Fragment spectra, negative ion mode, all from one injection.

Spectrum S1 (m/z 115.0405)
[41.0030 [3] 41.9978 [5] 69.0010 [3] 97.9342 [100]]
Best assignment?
C5H7O3-; most likely C5H8O3 as [M-H]-. No structure assigned. Much of the strong signal is not assigned to this ion. Observed at 73 s.

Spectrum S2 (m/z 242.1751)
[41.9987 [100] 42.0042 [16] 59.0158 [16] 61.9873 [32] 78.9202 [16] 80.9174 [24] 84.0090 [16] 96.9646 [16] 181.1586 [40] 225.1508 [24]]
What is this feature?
Ranked ion formulas (unconfirmed): C13H24NO3- 0.84. If C13H24NO3-: assigned ions: 225.1508 C13H21O3-, 181.1586 C12H21O-, 84.0090 C3H2NO2-, 41.9987 CNO-. Observed at 74 s.

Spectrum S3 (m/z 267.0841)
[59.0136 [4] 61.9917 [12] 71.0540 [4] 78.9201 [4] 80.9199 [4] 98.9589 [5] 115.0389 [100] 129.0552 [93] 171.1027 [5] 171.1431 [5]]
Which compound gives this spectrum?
Ranked ion formulas (unconfirmed): C9H19N2O3S2- 0.12. Observed at 76 s.

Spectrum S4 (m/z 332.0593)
[59.0137 [50] [C2H3O2-] 61.9851 [100] 74.0097 [50] 116.0677 [50] 121.9426 [50] 129.0490 [50] 146.9594 [50] [C3ClN2O3- (loss of C8H15N3S)] 180.0277 [50] 200.0716 [50] [C7H11ClN5- (loss of C4H4O3S)] 200.0855 [50]]
What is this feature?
Ion formula C11H15ClN5O3S-; adduct and structure open. Another ion of the same compound would help confirm this. Estimated probability 0.95. Observed at 84 s.

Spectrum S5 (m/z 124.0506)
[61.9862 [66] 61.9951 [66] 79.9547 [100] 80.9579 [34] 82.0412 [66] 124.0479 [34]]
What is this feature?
Tentative composition C5H6N3O-. This scan alone may not settle the call. Much of the strong signal is not assigned to this ion. Observed at 85 s.

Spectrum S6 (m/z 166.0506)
[45.9961 [10] 61.9895 [24] 79.9596 [12] 80.9161 [19] 92.0327 [7] 92.0529 [7] 108.0442 [100] [C6H6NO- (loss of C2H2O2)] 120.0492 [7] 136.0433 [12] 138.0617 [7]]
Annotation?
Ion formula C8H8NO3-; adduct and structure open. This scan alone may not settle the call. Estimated probability 0.93. Observed at 86 s.

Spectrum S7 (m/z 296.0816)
[95.0249 [4] [C4H3N2O-] 107.0344 [4] 119.9430 [4] 134.0479 [100] [C5H4N5- (loss of C6H10O3S)] 208.0033 [4]]
What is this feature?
[M-H]- of C11H15N5O3S; best candidate, uncertain: 5'-methylthioadenosine, CSCC1OC(n2cnc3c(N)ncnc32)C(O)C1O. Estimated probability 0.51. Observed at 87 s.
Candidates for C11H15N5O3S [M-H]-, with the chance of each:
- 5'-methylthioadenosine, CSCC1OC(n2cnc3c(N)ncnc32)C(O)C1O, p=51%
- other, p=49%

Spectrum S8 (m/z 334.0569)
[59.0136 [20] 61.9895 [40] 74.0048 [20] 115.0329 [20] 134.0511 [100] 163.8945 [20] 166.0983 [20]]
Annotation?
Small ions: 59.0136 C2H3O2-. Observed at 87 s.

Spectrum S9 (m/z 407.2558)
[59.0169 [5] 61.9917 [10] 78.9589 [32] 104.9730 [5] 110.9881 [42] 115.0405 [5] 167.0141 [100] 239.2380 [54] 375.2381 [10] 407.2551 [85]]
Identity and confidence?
Ion formula C20H40O6P-; adduct and structure open. Observed at 88 s.

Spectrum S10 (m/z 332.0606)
[61.9839 [50] 119.9445 [25] 129.0552 [50] [C6H9O3-] 134.0511 [75] 180.0369 [100] [C5H11ClN3S- (loss of C6H4N2O3)] 180.0445 [25] 183.0871 [25] [C7H11N4O2- (loss of C4H4ClNOS)] 200.0654 [25] 200.0774 [25] [C6H10N5O3- (loss of C5H5ClS)] 259.9200 [25]]
Annotation?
Likely 5'-methylthioadenosine, CSCC1OC(n2cnc3c(N)ncnc32)C(O)C1O or a close isomer (C11H15N5O3S, [M+Cl]-). Another ion of the same compound would help confirm this. Estimated probability 0.74. Observed at 88 s.

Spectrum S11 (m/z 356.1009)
[59.0157 [9] 134.0478 [100] [C5H4N5- deprotonated adenine]]
Best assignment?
Likely 5'-methylthioadenosine, CSCC1OC(n2cnc3c(N)ncnc32)C(O)C1O (C11H15N5O3S, [M+CH3COO]-). Estimated probability 0.81. The spectrum may be mixed. Observed at 89 s.
Candidates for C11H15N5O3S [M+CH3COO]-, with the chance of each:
- 5'-methylthioadenosine, CSCC1OC(n2cnc3c(N)ncnc32)C(O)C1O, p=81%
- other, p=19%

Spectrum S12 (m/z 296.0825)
[107.0373 [5] 134.0463 [100] [C5H4N5- (loss of C6H10O3S)]]
Identity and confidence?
[M-H]- of C11H15N5O3S; best candidate, uncertain: 5'-methylthioadenosine, CSCC1OC(n2cnc3c(N)ncnc32)C(O)C1O. Estimated probability 0.52. Observed at 90 s.
Candidates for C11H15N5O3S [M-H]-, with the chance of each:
- 5'-methylthioadenosine, CSCC1OC(n2cnc3c(N)ncnc32)C(O)C1O, p=52%
- other, p=48%

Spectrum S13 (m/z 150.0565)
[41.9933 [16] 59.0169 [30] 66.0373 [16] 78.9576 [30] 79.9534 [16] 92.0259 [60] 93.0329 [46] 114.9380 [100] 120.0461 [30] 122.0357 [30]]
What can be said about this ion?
Tentative composition C8H8NO2-. This scan alone may not settle the call. Much of the strong signal is not assigned to this ion. Observed at 91 s.

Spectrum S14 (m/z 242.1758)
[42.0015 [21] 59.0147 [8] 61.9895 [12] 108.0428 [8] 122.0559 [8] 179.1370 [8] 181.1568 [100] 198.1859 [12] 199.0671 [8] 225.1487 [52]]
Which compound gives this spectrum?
Tentative composition C13H24NO3-. Much of the strong signal is not assigned to this ion. Observed at 91 s.

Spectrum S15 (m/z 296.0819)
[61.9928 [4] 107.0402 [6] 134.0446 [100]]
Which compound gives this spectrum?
[M-H]- of C11H15N5O3S; best candidate, uncertain: 5'-methylthioadenosine, CSCC1OC(n2cnc3c(N)ncnc32)C(O)C1O. Estimated probability 0.52. Observed at 91 s.
Candidates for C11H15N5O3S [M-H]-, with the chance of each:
- 5'-methylthioadenosine, CSCC1OC(n2cnc3c(N)ncnc32)C(O)C1O, p=52%
- other, p=48%

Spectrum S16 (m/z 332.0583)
[61.9917 [26] 129.0505 [9] [C5H9N2S-] 134.0479 [100] 180.0257 [9] [C6H11ClNOS- (loss of C5H4N4O2)]]
Identity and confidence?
Likely 5'-methylthioadenosine, CSCC1OC(n2cnc3c(N)ncnc32)C(O)C1O or a close isomer (C11H15N5O3S, [M+Cl]-). Another ion of the same compound would help confirm this. Estimated probability 0.74. Observed at 91 s.

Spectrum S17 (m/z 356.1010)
[59.0136 [10] [C2H3O2-] 134.0463 [100] 354.0536 [12]]
Which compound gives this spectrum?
Likely 5'-methylthioadenosine, CSCC1OC(n2cnc3c(N)ncnc32)C(O)C1O (C11H15N5O3S, [M+CH3COO]-). Estimated probability 0.81. The spectrum may be mixed. Observed at 91 s.
Candidates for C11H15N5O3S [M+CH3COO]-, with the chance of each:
- 5'-methylthioadenosine, CSCC1OC(n2cnc3c(N)ncnc32)C(O)C1O, p=81%
- other, p=19%

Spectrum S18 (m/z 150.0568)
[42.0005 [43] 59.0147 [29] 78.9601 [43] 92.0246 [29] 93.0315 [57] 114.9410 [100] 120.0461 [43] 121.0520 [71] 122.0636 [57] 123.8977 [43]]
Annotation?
C8H8NO2-; most likely C8H9NO2 as [M-H]-. No structure assigned. Much of the strong signal is not assigned to this ion. Observed at 92 s.

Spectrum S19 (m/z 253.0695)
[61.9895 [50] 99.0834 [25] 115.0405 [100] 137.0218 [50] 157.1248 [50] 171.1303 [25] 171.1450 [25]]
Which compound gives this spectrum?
No confident match or formula. Observed at 93 s.

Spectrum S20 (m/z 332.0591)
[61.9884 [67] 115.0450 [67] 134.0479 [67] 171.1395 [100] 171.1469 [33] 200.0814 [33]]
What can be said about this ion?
Tentative composition C11H15ClN5O3S-. Estimated probability 0.69. Observed at 93 s.

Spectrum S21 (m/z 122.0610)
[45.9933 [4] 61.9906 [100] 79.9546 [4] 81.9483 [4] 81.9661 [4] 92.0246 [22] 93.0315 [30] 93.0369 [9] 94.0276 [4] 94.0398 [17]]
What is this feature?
Tentative composition C7H8NO-. Much of the strong signal is not assigned to this ion. The spectrum may be mixed. Observed at 93 s.

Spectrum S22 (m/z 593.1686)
[61.9895 [4] 134.0511 [100] 135.0486 [7] [C5H11O2S-] 135.1221 [4] 146.9712 [11] 165.0207 [4] 204.9242 [4] 209.0421 [7] 296.0812 [11] 549.0997 [7]]
Best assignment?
[2M-H]- of C11H15N5O3S; a weak lead is 5'-methylthioadenosine, CSCC1OC(n2cnc3c(N)ncnc32)C(O)C1O or something close to it. Another ion of the same compound would help confirm this. Estimated probability 0.59. Observed at 93 s.

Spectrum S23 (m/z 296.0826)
[92.0205 [4] 107.0373 [5] [C4H3N4- (loss of C7H11NO3S)] 134.0495 [100]]
What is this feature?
[M-H]- of C11H15N5O3S; best candidate, uncertain: 5'-methylthioadenosine, CSCC1OC(n2cnc3c(N)ncnc32)C(O)C1O. Estimated probability 0.52. Observed at 94 s.
Candidates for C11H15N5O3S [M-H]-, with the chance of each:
- 5'-methylthioadenosine, CSCC1OC(n2cnc3c(N)ncnc32)C(O)C1O, p=52%
- other, p=48%

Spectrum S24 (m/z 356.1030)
[59.0147 [9] [C2H3O2-] 134.0463 [100]]
Annotation?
Likely 5'-methylthioadenosine, CSCC1OC(n2cnc3c(N)ncnc32)C(O)C1O (C11H15N5O3S, [M+CH3COO]-). Estimated probability 0.81. Observed at 94 s.
Candidates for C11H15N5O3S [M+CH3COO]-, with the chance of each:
- 5'-methylthioadenosine, CSCC1OC(n2cnc3c(N)ncnc32)C(O)C1O, p=81%
- other, p=19%

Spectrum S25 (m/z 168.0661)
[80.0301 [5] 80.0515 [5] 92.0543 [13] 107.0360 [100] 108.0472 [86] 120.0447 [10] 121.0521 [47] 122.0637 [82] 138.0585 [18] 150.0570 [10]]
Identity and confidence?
Tentative composition C8H10NO3-. Another ion of the same compound would help confirm this. Much of the strong signal is not assigned to this ion. Observed at 95 s.

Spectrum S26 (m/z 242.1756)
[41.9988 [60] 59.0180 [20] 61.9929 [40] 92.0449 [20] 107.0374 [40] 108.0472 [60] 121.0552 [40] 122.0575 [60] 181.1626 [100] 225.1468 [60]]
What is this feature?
Ion formula C13H24NO3-; adduct and structure open. This scan alone may not settle the call. Much of the strong signal is not assigned to this ion. Observed at 95 s.

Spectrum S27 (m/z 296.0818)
[61.9873 [5] 107.0360 [10] [C4H3N4- (loss of C7H11NO3S)] 134.0496 [100]]
Which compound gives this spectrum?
[M-H]- of C11H15N5O3S; best candidate, uncertain: 5'-methylthioadenosine, CSCC1OC(n2cnc3c(N)ncnc32)C(O)C1O. Estimated probability 0.52. Observed at 95 s.
Candidates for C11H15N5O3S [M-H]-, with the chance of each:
- 5'-methylthioadenosine, CSCC1OC(n2cnc3c(N)ncnc32)C(O)C1O, p=52%
- other, p=48%

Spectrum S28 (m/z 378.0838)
[59.0147 [4] 61.9873 [11] 80.9187 [24] 92.9273 [4] 116.9276 [4] 119.9415 [4] 119.9508 [7] 129.0570 [7] [C6H9O3-] 134.0448 [100] 272.0839 [7]]
Identity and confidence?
Tentative composition C13H17N5NaO5S-. Another ion of the same compound would help confirm this. Estimated probability 0.86. Observed at 95 s.

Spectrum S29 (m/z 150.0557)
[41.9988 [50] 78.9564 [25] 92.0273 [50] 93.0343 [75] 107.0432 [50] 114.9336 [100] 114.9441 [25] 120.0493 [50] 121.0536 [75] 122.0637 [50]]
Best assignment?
Tentative composition C8H8NO2-. Much of the strong signal is not assigned to this ion. Observed at 96 s.

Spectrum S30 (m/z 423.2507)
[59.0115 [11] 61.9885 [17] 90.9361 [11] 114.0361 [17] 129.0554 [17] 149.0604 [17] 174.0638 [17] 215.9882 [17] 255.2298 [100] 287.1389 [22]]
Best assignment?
Ion formula C20H40O7P-; adduct and structure open. This scan alone may not settle the call. The spectrum may be mixed. Observed at 97 s.

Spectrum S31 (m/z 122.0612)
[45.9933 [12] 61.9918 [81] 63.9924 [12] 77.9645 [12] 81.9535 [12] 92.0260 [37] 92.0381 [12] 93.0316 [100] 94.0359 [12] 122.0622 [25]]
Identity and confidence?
Tentative composition C7H8NO-. Much of the strong signal is not assigned to this ion. Observed at 98 s.

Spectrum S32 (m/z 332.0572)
[93.0343 [33] [C6H5O-] 129.0490 [33] 134.0464 [100] [C5H4N5- (loss of C6H11ClO3S)] 150.0553 [67] 166.0459 [33] 180.0240 [33] 200.0836 [100]]
Best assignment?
Likely 5'-methylthioadenosine, CSCC1OC(n2cnc3c(N)ncnc32)C(O)C1O or a close isomer (C11H15N5O3S, [M+Cl]-). Another ion of the same compound would help confirm this. Estimated probability 0.72. Observed at 98 s.

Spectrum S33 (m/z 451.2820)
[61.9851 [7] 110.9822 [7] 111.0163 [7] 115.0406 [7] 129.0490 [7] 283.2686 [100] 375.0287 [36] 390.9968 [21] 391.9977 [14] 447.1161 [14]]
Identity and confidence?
Ion formula C22H44O7P-; adduct and structure open. Observed at 98 s.

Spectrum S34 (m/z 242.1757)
[42.0006 [20] 59.0137 [4] 61.9885 [7] 74.9933 [4] 179.1465 [7] 181.1645 [79] 199.0732 [7] 224.1675 [14] [C13H22NO2- (loss of H2O)] 225.1511 [100] [C13H21O3- (loss of NH3)] 242.1724 [10]]
What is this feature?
C13H24NO3-; most likely C13H25NO3 as [M-H]-. No structure assigned. This scan alone may not settle the call. Estimated probability 0.77. Observed at 99 s.

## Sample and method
Species: Homo sapiens
Instrument: ABI Sciex 6600 TripleTOF
Study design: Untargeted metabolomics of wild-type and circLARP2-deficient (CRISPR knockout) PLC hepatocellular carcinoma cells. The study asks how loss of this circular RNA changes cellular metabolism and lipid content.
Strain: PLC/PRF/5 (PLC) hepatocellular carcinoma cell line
Genotype: wild type
Material: Cultured cells
Run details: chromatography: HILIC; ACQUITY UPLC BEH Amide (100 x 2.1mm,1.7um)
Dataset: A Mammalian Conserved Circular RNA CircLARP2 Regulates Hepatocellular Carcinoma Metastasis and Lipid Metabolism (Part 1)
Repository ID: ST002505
